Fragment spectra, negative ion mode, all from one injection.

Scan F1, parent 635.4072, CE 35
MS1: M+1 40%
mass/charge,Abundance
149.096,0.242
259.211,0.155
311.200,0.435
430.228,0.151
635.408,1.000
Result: [M-H]- of C43H56O4; a weak lead is CC(C)(C)c1ccc(O)c(Cc2cc(C(C)(C)C)cc(Cc3cc(C(C)(C)C)cc(Cc4cc(C(C)(C)C)ccc4O)c3O)c2O)c1 or something close to it. Class: Benzene and substituted derivatives. A better scan would help confirm this. RT = 3.1 min.
Annotated peaks: m/z 149.096 C10H13O-; m/z 311.200 C21H27O2-; m/z 635.408 C43H55O4- (precursor)
Structure candidates for C43H56O4 [M-H]-, most likely first: CC(C)(C)c1ccc(O)c(Cc2cc(C(C)(C)C)cc(Cc3cc(C(C)(C)C)cc(Cc4cc(C(C)(C)C)ccc4O)c3O)c2O)c1 33%; CC(C)(C)c1cc(Cc2ccc(O)c(C(C)(C)C)c2)c(O)c(Cc2cc(C(C)(C)C)cc(Cc3ccc(O)c(C(C)(C)C)c3)c2O)c1 6%; CC(C)(C)c1cc(Cc2cc(Cc3cc(Cc4ccc(O)c(C(C)(C)C)c4)cc(C(C)(C)C)c3O)c(O)c(C(C)(C)C)c2)ccc1O 3%; other 58%

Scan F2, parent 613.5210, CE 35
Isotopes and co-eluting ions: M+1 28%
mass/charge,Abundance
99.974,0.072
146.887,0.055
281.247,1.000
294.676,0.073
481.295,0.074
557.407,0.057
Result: C40H69O4-; most likely C40H70O4 as [M-H]-. No structure assigned. A better scan would help confirm this. RT = 3.0 min.
Annotated peaks: m/z 281.247 C18H33O2-
Structure candidates for C40H70O4 [M-H]-, most likely first: 9-[(Z)-octadec-9-enoyl]oxydocosa-10,13,16-trienoic acid, CCCCCC=CCC=CCC=CC(CCCCCCCC(=O)O)OC(=O)CCCCCCCC=CCCCCCCCC 27%; 4-octadec-9-enoyloxybut-2-ynyl octadec-9-enoate, CCCCCCCCC=CCCCCCCCC(=O)OCC#CCOC(=O)CCCCCCCC=CCCCCCCCC 5%; CCCCCC=CCC=CCC=CCC=CCCCCCC(=O)OC(CCCCCCCCC)CCCCCCCC(=O)O 4%; other 64%

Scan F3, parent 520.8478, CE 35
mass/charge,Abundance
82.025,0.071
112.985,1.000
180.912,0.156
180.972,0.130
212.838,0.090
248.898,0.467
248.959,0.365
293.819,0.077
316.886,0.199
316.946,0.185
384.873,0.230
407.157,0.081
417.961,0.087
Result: Likely inorganic or metal-containing ion. The spectrum may be mixed. RT = 3.1 min

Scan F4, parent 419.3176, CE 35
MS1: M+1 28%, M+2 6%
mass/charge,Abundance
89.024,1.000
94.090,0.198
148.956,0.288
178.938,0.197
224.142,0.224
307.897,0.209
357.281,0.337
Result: Ranked ion formulas (unconfirmed): C26H43O4- (score 0.58, explains 52%). If right, neutral C26H44O4, [M-H]-. If C26H43O4-: peaks explained: 357.281 C24H37O2-, 89.024 C3H5O3-. RT = 3.1 min

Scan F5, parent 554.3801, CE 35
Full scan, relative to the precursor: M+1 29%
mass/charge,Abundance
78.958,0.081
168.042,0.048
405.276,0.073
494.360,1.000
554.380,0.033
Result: A weak lead: LPC O-18:0, C26H56NO6P, [M+HCOO]-. RT = 3.1 min.
Annotated peaks: m/z 78.958 O3P-; m/z 168.042 C4H11NO4P-; m/z 405.276 C21H42O5P-; m/z 494.360 C25H53NO6P- (C2H4O2 lost); m/z 554.380 C27H57NO8P- (precursor)

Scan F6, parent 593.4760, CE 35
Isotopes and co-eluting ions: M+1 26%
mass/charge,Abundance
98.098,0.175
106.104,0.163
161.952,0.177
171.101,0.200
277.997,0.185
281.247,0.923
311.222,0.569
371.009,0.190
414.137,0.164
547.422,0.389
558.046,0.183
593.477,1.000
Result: The ion is C36H65O6-. A better scan would help confirm this. RT = 3.1 min.
Annotated peaks: m/z 171.101 C9H15O3-; m/z 281.247 C18H33O2-; m/z 311.222 C18H31O4-; m/z 593.477 C36H65O6- (precursor)

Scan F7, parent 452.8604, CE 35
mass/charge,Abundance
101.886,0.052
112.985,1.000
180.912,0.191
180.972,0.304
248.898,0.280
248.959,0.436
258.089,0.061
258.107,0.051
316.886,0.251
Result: Likely inorganic or metal-containing ion. The spectrum may be mixed. RT = 3.1 min

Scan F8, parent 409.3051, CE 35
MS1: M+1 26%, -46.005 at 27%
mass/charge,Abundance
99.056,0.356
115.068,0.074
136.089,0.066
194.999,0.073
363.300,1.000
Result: Losses from the precursor: CH2O2 to 363.300. Ranked ion formulas (unconfirmed): C23H41N2O4- (score 0.74, explains 77%). If C23H41N2O4-: assigned ions: 363.300 C22H39N2O2-, 99.056 C4H7N2O-. RT = 3.0 min

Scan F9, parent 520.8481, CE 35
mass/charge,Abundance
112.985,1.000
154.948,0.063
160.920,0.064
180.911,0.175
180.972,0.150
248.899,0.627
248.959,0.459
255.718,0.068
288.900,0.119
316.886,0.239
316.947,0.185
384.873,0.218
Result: Likely inorganic or metal-containing ion. The spectrum may be mixed. RT = 3.0 min

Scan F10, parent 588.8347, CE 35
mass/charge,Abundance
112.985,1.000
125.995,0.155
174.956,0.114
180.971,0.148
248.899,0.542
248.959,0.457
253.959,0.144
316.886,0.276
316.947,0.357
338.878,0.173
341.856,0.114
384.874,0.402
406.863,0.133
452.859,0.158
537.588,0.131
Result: Likely inorganic or metal-containing ion. The spectrum may be mixed. RT = 3.1 min

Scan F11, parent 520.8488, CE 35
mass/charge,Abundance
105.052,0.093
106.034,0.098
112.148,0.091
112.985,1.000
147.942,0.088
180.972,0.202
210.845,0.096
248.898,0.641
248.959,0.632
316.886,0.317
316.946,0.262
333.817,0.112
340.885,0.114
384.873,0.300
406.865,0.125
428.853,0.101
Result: Likely inorganic or metal-containing ion. The spectrum may be mixed. RT = 3.1 min

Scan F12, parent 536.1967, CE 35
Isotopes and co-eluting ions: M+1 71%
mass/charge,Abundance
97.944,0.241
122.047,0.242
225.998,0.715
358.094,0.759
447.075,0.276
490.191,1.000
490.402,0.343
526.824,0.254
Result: Losses from the precursor: CH2O2 to 490.191. RT = 3.1 min

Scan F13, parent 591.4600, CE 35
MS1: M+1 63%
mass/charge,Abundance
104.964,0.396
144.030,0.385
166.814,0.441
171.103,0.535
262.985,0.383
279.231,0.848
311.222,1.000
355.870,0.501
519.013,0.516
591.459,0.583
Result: Tentative composition C36H63O6-. A better scan would help confirm this. RT = 3.1 min

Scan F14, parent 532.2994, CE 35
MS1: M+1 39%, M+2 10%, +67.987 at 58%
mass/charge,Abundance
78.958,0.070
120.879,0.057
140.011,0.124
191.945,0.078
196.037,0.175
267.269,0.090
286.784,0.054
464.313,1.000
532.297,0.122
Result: A weak lead: LPE O-18:1, C23H48NO6P, [M-H+HCOONa]-. Another ion of the same compound would help confirm this. RT = 3.1 min.
Annotated peaks: m/z 78.958 O3P-; m/z 267.269 C18H35O-; m/z 532.297 C24H48NNaO8P- (precursor)

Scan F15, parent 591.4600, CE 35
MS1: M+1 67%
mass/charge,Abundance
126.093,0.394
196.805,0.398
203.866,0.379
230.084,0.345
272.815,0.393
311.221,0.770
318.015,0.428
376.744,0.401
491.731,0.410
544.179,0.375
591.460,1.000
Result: Tentative composition C36H63O6-. A better scan would help confirm this. Much of the strong signal is not assigned to this ion. RT = 3.1 min

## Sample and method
Source: Homo sapiens
Instrument: Obitrap ID-X Tribrid
Clinical group: deceased body donor
Material: tibial bone
Method: HILIC, negative ESI, metabolomics
Time: 2-10 days (fresh, pre-placement)
Decomposition stage: Fresh
Title: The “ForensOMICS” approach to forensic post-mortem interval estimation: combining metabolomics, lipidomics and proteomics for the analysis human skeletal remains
